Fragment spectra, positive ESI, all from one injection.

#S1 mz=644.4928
(57.0706, 201) "C4H9+"
(71.0861, 121) "C5H11+"
(73.0657, 48) "C4H9O+"
(85.1016, 113) "C6H13+"
(87.0445, 41) "C4H7O2+"
(89.0601, 999) "C4H9O2+"
(133.0857, 342) "C6H13O3+"
(177.1118, 105) "C8H17O4+"
(299.1103, 225)
(582.2281, 37)
Assignment: Tentatively CCCCCCCCCCCCOCCOCCOCCOCCOCCOCCOCCOCCOCCOCCO or a related isomer (C32H66O11, [M+NH4]+). Likely class: Organooxygen compounds. Confidence 0.52. Eluted at 10.0 min.
Chance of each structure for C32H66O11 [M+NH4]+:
0.52 CCCCCCCCCCCCOCCOCCOCCOCCOCCOCCOCCOCCOCCOCCO
0.48 other

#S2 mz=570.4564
(57.0705, 239) "C4H9+"
(69.0702, 26)
(71.0861, 188) "C5H11+"
(85.1016, 136) "C6H13+"
(87.0442, 33)
(89.0600, 999) "C4H9O2+"
(117.0912, 64) "C6H13O2+"
(133.0856, 529) "C6H13O3+"
(177.1122, 102) "C8H17O4+"
(227.1281, 30)
Assignment: Tentatively CCCCCCCCCCCCCOCCOCCOCCOCCOCCOCCOCCOCCO or a related isomer (C29H60O9, [M+NH4]+). Likely class: Organooxygen compounds. Confidence 0.54. Eluted at 10.2 min.
Chance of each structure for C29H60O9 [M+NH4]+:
0.54 CCCCCCCCCCCCCOCCOCCOCCOCCOCCOCCOCCOCCO
0.05 CC(C)CCCCCCCCCCOCCOCCOCCOCCOCCOCCOCCOCCO
0.04 CCCCCCCCCCCC(C)OCCOCCOCCOCCOCCOCCOCCOCCO
0.37 other

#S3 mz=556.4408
(57.0705, 220) "C4H9+"
(71.0861, 86) "C5H11+"
(85.1015, 75) "C6H13+"
(89.0600, 999) "C4H9O2+"
(89.0881, 54)
(133.0860, 278) "C6H13O3+"
(209.1496, 52)
(262.2102, 50)
(344.2621, 55)
(505.2976, 61)
Assignment: [M+NH4]+ of C28H58O9; probably Octaethylene glycol monododecyl ether, CCCCCCCCCCCCOCCOCCOCCOCCOCCOCCOCCOCCO or a near isomer. Likely class: Organooxygen compounds. Confidence 0.72. Eluted at 10.1 min.
Chance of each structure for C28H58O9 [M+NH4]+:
0.72 Octaethylene glycol monododecyl ether, CCCCCCCCCCCCOCCOCCOCCOCCOCCOCCOCCOCCO
0.28 other

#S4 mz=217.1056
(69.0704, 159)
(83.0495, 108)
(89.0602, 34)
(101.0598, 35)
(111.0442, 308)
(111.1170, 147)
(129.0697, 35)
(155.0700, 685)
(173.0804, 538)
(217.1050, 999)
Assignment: Candidate ion formulas, none certain: C10H17O5+, score 0.60. If right, neutral C10H16O5, [M+H]+. Under C10H17O5+: fragment formulas: 173.0804 C8H13O4+, 155.0700 C8H11O3+, 111.1170 C8H15+, 111.0442 C6H7O2+, 101.0598 C5H9O2+, 89.0602 C4H9O2+, 83.0495 C5H7O+, 69.0704 C5H9+. Eluted at 10.1 min.

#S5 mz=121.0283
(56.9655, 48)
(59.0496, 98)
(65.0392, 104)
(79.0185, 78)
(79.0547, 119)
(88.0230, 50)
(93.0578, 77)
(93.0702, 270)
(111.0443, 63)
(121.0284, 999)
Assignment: Composition C7H5O2+; not identified further. Possibly formed in the source. Eluted at 10.1 min.

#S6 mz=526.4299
(57.0706, 237) "C4H9+"
(67.0548, 25)
(71.0860, 241) "C5H11+"
(85.1018, 99) "C6H13+"
(87.0444, 24)
(89.0601, 999)
(133.0856, 479)
(177.1120, 44)
(326.9770, 25)
(337.2720, 194)
Assignment: Tentatively CCCCCCCCCCCCCOCCOCCOCCOCCOCCOCCOCCO or a related isomer (C27H56O8, [M+NH4]+). Likely class: Organooxygen compounds. Confidence 0.68. Eluted at 10.2 min.
Chance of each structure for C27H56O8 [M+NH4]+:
0.68 CCCCCCCCCCCCCOCCOCCOCCOCCOCCOCCOCCO
0.04 CC(C)CCCCCCCCCCOCCOCCOCCOCCOCCOCCOCCO
0.28 other

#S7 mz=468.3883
(57.0705, 159) "C4H9+"
(71.0861, 193) "C5H11+"
(85.1017, 47) "C6H13+"
(87.0445, 39)
(89.0601, 999)
(133.0859, 296)
(237.9138, 45)
(366.7854, 44)
(405.3206, 44) "C22H45O6+ (loss of C2H9NO)"
(406.6705, 41)
Assignment: Tentatively Hexaethylene glycol monododecyl ether, CCCCCCCCCCCCOCCOCCOCCOCCOCCOCCO or a related isomer (C24H50O7, [M+NH4]+). Likely class: Organooxygen compounds. Confidence 0.58. Eluted at 10.2 min.
Chance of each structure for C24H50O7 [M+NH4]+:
0.58 Hexaethylene glycol monododecyl ether, CCCCCCCCCCCCOCCOCCOCCOCCOCCOCCO
0.42 other

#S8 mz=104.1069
(58.0658, 203) "C3H8N+ (loss of C2H6O)"
(60.0815, 161) "C3H10N+ (loss of C2H4O)"
(72.9180, 20)
(86.0604, 19)
(95.0495, 96)
(104.1071, 999) "precursor"
Assignment: Tentatively Choline, C[N+](C)(C)CCO or a related isomer (C5H14NO, [M]+). Likely class: Organonitrogen compounds. Confidence 0.60. Eluted at 10.3 min.
Chance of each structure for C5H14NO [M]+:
0.50 Choline, C[N+](C)(C)CCO
0.50 other

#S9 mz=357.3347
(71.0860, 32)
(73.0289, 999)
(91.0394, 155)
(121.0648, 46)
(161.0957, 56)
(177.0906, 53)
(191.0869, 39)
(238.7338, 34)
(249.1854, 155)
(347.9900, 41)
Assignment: Candidate ion formulas, none certain: C22H45O3+, score 0.82. If right, neutral C22H44O3, [M+H]+. Under C22H45O3+: fragment formulas: 91.0394 C3H7O3+, 73.0289 C3H5O2+. Eluted at 10.3 min.

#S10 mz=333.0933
(127.0545, 81) "C10H7+"
(141.0697, 134) "C11H9+"
(142.0775, 300) "C11H10+•"
(145.0645, 999) "C10H9O+"
(155.0597, 233)
(157.0648, 36)
(159.0800, 453) "C11H11O+"
(169.0760, 115)
(191.0156, 155) "C10H7O2S+"
(196.0396, 70)
Assignment: Tentative composition C21H17O2S+. Confidence 0.64. Eluted at 10.3 min.

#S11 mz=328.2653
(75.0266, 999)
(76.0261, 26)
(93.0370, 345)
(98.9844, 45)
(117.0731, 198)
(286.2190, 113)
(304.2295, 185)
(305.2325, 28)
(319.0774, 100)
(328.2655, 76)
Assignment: Mass differences fit C3H6 to 286.2190. Candidate ion formulas, none certain: C19H38NOS+, score 0.17. Eluted at 10.1 min.

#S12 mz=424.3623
(50.9639, 51)
(57.0704, 142) "C4H9+"
(71.0858, 84) "C5H11+"
(89.0600, 999)
(133.0855, 380)
(135.1587, 63)
(161.0188, 65)
(268.1812, 80)
(383.1837, 77)
Assignment: [M+NH4]+ of C22H46O6; probably Laureth-5, CCCCCCCCCCCCOCCOCCOCCOCCOCCO or a near isomer. Likely class: Organooxygen compounds. Confidence 0.72. Eluted at 10.2 min.
Chance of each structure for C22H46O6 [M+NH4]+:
0.72 Laureth-5, CCCCCCCCCCCCOCCOCCOCCOCCOCCO
0.28 other

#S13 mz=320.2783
(57.0706, 240) "C4H9+"
(67.0548, 191) "C5H7+"
(69.0704, 174) "C5H9+"
(71.0861, 222) "C5H11+"
(81.0703, 344) "C6H9+"
(95.0858, 588) "C7H11+"
(97.1013, 166) "C7H13+"
(109.1012, 296) "C8H13+"
(123.1167, 171) "C9H15+"
(285.2416, 999) "C17H33O3+ (loss of H2O + NH3)"
Assignment: C17H38NO4+; most likely C17H34O4 as [M+NH4]+. No structure assigned. Likely class: Glycerolipids. Confidence 0.99. Eluted at 10.4 min.

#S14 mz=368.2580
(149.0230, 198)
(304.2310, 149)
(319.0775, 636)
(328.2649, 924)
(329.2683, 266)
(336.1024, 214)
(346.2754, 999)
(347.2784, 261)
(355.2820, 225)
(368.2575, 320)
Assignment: Tentative composition C24H34NO2+. A better scan would help confirm this. Some main peaks are unassigned, so the spectrum may be mixed. Eluted at 10.0 min.

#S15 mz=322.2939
(57.0705, 250) "C4H9+"
(69.0705, 53) "C5H9+"
(71.0860, 82) "C5H11+"
(85.1015, 66) "C6H13+"
(89.0601, 999)
(133.0858, 137)
(145.0647, 307)
(146.0683, 254)
(151.0963, 477) "C6H15O4+"
(254.0896, 79)
Assignment: Tentatively 2-[2-(2-undecoxyethoxy)ethoxy]ethanol, CCCCCCCCCCCOCCOCCOCCO or a related isomer (C17H36O4, [M+NH4]+). Likely class: Organooxygen compounds. Confidence 0.69. Eluted at 10.0 min.
Chance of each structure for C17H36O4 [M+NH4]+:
0.69 2-[2-(2-undecoxyethoxy)ethoxy]ethanol, CCCCCCCCCCCOCCOCCOCCO
0.31 other

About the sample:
Listed for the study as a whole: Bacteria, Fungi
Mass spectrometer: Q Exactive Plus
Preparation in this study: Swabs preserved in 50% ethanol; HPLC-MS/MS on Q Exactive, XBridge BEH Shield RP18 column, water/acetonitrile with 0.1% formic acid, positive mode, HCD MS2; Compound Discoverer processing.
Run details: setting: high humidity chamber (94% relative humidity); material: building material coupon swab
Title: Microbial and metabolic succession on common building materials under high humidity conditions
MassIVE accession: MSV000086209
